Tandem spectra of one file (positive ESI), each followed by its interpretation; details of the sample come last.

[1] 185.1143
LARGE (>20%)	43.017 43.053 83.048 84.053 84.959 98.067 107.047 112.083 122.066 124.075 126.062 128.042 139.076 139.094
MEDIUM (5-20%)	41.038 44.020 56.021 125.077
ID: Reads as inorganic or metal-containing ion. This scan alone may not settle the call. (p = 0.78). Retention time: 326 s.

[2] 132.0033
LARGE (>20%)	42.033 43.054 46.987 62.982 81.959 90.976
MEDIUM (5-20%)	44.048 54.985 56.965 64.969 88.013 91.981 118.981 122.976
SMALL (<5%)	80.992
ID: Likely salt cluster ion: C3H4NO2Na2+. (p = 0.97). Retention time: 331 s.

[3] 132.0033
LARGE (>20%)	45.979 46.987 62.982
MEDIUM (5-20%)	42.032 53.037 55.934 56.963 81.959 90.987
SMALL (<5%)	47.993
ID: Reads as inorganic or metal-containing ion. (p = 0.80). Retention time: 331 s.

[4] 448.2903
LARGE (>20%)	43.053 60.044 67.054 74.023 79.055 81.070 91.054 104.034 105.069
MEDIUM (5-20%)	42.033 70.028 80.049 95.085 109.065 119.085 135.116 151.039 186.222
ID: C22H42NO8+; most likely C22H41NO8 as [M+H]+. No structure assigned. (p = 0.75). Retention time: 331 s.
Annotated peaks: 186.222 C12H28N+ | 151.039 C8H7O3+ | 135.116 C10H15+ | 119.085 C9H11+ | 109.065 C7H9O+ | 105.069 C8H9+ | 104.034 C3H6NO3+ | 95.085 C7H11+ | 91.054 C7H7+ | 81.070 C6H9+ | 80.049 C5H6N+ | 79.055 C6H7+ | 74.023 C2H4NO2+ | 67.054 C5H7+ | 60.044 C2H6NO+ | 43.053 C3H7+ | 42.033 C2H4N+

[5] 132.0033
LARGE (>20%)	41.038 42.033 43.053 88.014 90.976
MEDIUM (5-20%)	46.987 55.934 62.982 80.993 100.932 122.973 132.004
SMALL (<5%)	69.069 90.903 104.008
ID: Likely salt cluster ion: C3H4NO2Na2+. This scan alone may not settle the call. (p = 0.95). Retention time: 324 s.

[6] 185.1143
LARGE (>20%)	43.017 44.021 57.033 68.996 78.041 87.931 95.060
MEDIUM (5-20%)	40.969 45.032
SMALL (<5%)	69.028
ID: Reads as inorganic or metal-containing ion. This scan alone may not settle the call. (p = 0.76). Retention time: 333 s.

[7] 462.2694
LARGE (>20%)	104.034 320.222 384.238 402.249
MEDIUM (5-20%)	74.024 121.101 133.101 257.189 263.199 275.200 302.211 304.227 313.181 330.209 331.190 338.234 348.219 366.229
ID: Best ion formula, uncertain: C22H40NO9+. This scan alone may not settle the call. (p = 0.73). Retention time: 325 s.
Annotated peaks: 402.249 C20H36NO7+ loss of C2H4O2 | 384.238 C20H34NO6+ loss of C2H6O3 | 338.234 C19H32NO4+ | 331.190 C20H27O4+ | 320.222 C19H30NO3+ | 313.181 C20H25O3+ | 304.227 C19H30NO2+ | 302.211 C19H28NO2+ | 263.199 C17H27O2+ | 133.101 C10H13+ | 121.101 C9H13+ | 104.034 C3H6NO3+ | 74.024 C2H4NO2+

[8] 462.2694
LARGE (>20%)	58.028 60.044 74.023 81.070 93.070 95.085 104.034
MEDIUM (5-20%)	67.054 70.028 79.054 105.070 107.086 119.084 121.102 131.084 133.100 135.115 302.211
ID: Best ion formula, uncertain: C22H40NO9+. This scan alone may not settle the call. (p = 0.57). Retention time: 325 s.
Annotated peaks: 302.211 C19H28NO2+ | 133.100 C10H13+ | 121.102 C9H13+ | 119.084 C9H11+ | 107.086 C8H11+ | 105.070 C8H9+ | 104.034 C3H6NO3+ | 95.085 C7H11+ | 93.070 C7H9+ | 81.070 C6H9+ | 79.054 C6H7+ | 74.023 C2H4NO2+ | 70.028 C3H4NO+ | 67.054 C5H7+ | 60.044 C2H6NO+ | 58.028 C2H4NO+

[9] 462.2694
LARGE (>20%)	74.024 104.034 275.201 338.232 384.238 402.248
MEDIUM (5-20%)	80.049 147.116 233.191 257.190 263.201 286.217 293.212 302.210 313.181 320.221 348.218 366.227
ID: Best ion formula, uncertain: C22H40NO9+. This scan alone may not settle the call. (p = 0.64). Retention time: 326 s.
Annotated peaks: 402.248 C20H36NO7+ loss of C2H4O2 | 384.238 C20H34NO6+ loss of C2H6O3 | 366.227 C20H32NO5+ loss of C2H8O4 | 348.218 C20H30NO4+ | 338.232 C19H32NO4+ | 320.221 C19H30NO3+ | 313.181 C20H25O3+ | 302.210 C19H28NO2+ | 293.212 C18H29O3+ | 286.217 C19H28NO+ | 263.201 C17H27O2+ | 147.116 C11H15+ | 104.034 C3H6NO3+ | 80.049 C5H6N+ | 74.024 C2H4NO2+

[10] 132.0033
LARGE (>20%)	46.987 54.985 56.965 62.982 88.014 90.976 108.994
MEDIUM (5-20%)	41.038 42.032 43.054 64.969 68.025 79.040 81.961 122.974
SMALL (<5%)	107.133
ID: Reads as inorganic or metal-containing ion. This scan alone may not settle the call. (p = 0.78). Retention time: 328 s.

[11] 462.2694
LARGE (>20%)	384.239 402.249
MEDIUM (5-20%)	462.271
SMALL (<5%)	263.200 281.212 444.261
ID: Best ion formula, uncertain: C22H40NO9+. This scan alone may not settle the call. (p = 0.69). Retention time: 326 s.
Annotated peaks: 462.271 C22H40NO9+ (precursor) | 444.261 C22H38NO8+ loss of H2O | 402.249 C20H36NO7+ loss of C2H4O2 | 384.239 C20H34NO6+ loss of C2H6O3 | 263.200 C17H27O2+

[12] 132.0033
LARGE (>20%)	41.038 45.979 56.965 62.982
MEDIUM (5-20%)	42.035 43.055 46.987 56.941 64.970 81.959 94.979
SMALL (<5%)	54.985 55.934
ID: Reads as inorganic or metal-containing ion. (p = 0.80). Retention time: 324 s.

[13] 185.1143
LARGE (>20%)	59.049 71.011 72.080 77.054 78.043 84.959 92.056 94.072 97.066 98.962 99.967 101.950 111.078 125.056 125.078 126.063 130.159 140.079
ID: Reads as inorganic or metal-containing ion. This scan alone may not settle the call. (p = 0.78). Retention time: 330 s.

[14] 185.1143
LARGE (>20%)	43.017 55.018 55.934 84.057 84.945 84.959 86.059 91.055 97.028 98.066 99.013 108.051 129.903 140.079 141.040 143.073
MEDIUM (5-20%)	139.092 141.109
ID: Reads as inorganic or metal-containing ion. This scan alone may not settle the call. (p = 0.77). Retention time: 329 s.

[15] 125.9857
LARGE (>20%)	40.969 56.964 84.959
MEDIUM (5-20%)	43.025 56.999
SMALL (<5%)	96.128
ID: Reads as inorganic or metal-containing ion. (p = 0.80). Retention time: 330 s.

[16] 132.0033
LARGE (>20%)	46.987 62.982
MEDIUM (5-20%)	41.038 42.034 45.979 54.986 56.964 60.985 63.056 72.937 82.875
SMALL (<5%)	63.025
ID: Reads as inorganic or metal-containing ion. (p = 0.80). Retention time: 328 s.

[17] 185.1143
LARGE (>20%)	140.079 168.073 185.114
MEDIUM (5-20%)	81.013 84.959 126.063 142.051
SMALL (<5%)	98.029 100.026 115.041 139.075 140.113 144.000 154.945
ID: Reads as inorganic or metal-containing ion. This scan alone may not settle the call. (p = 0.76). Retention time: 330 s.

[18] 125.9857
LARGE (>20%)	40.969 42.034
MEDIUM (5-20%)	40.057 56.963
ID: Reads as inorganic or metal-containing ion. (p = 0.65). Retention time: 328 s.

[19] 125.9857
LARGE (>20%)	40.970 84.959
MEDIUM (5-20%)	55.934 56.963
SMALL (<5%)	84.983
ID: Reads as inorganic or metal-containing ion. (p = 0.80). Retention time: 332 s.

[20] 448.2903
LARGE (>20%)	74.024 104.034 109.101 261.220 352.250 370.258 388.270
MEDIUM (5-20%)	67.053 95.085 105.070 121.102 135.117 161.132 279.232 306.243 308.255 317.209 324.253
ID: Best ion formula, uncertain: C22H42NO8+. This scan alone may not settle the call. (p = 0.80). Retention time: 331 s.
Annotated peaks: 388.270 C20H38NO6+ loss of C2H4O2 | 370.258 C20H36NO5+ loss of C2H6O3 | 324.253 C19H34NO3+ | 317.209 C20H29O3+ | 306.243 C19H32NO2+ | 279.232 C18H31O2+ | 161.132 C12H17+ | 135.117 C10H15+ | 121.102 C9H13+ | 109.101 C8H13+ | 105.070 C8H9+ | 104.034 C3H6NO3+ | 95.085 C7H11+ | 74.024 C2H4NO2+ | 67.053 C5H7+

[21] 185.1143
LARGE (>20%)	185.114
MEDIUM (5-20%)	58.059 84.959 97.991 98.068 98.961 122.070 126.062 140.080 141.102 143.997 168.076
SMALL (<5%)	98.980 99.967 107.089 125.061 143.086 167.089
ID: Reads as inorganic or metal-containing ion. This scan alone may not settle the call. (p = 0.78). Retention time: 329 s.

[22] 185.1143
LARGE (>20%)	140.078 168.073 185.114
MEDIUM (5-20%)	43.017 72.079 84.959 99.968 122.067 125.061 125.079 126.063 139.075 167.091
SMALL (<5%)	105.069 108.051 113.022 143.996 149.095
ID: Reads as inorganic or metal-containing ion. This scan alone may not settle the call. (p = 0.78). Retention time: 326 s.

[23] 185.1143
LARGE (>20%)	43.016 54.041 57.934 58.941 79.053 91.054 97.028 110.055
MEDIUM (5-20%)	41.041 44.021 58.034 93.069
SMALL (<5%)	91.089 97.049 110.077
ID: Reads as inorganic or metal-containing ion. This scan alone may not settle the call. (p = 0.77). Retention time: 330 s.

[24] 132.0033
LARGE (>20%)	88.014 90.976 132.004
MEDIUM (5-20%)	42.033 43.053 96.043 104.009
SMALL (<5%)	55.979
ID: Likely salt cluster ion: C3H4NO2Na2+. This scan alone may not settle the call. (p = 0.95). Retention time: 331 s.

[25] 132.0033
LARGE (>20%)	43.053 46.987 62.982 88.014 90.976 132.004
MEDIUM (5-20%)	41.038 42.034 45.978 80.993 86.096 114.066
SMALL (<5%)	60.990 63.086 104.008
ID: Likely salt cluster ion: C3H4NO2Na2+. This scan alone may not settle the call. (p = 0.95). Retention time: 328 s.

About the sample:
Source: Aspergillus section Flavi
Instrument: Agilent Quadrupole Time-of-Flight LC/MS
Study design: Twenty-eight Aspergillus section Flavi species, one representative strain each, were grown on CYA agar and extracted to compare their secondary metabolite profiles. LC-MS/MS with molecular networking and in-house dereplication was used to map chemodiversity against taxonomy.
Sample: time: 7 days; extract: isopropanol:ethyl acetate (1:3) with 1% formic acid; material: agar culture plugs; medium: Czapek yeast agar (CYA)
Project: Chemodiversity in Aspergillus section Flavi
